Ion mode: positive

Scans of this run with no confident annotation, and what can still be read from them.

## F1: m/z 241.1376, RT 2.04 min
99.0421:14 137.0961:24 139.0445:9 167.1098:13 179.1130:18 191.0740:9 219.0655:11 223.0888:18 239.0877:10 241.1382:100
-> Small ions: 137.0961 C9H13O+. No formula scored well. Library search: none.

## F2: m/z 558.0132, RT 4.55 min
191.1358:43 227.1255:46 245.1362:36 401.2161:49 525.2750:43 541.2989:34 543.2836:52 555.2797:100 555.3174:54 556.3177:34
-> No formula scored well. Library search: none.

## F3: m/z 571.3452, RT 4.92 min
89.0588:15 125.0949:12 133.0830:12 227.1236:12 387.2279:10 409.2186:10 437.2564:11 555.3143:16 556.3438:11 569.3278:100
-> Small ions: 89.0588 C4H9O2+. No formula scored well. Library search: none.

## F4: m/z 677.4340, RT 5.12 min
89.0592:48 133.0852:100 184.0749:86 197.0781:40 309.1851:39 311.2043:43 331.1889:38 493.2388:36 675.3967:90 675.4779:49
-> Small ions: 133.0852 C6H13O3+, 89.0592 C4H9O2+. Possible markers: 133.0852 (polyethylene glycol unit), 89.0592 (polyethylene glycol unit). No formula scored well. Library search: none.

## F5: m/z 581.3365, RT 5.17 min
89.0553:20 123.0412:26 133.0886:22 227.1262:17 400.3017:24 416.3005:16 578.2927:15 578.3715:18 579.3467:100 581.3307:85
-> No formula scored well. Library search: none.

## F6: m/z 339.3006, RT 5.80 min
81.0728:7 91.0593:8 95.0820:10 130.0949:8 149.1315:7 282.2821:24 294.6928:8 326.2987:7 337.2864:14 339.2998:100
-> Small ions: 149.1315 C11H17+. No formula scored well. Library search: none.

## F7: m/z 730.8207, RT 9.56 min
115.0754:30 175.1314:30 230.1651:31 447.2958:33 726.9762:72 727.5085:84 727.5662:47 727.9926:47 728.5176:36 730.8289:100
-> Small ions: 115.0754 C6H11O2+. No formula scored well. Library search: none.
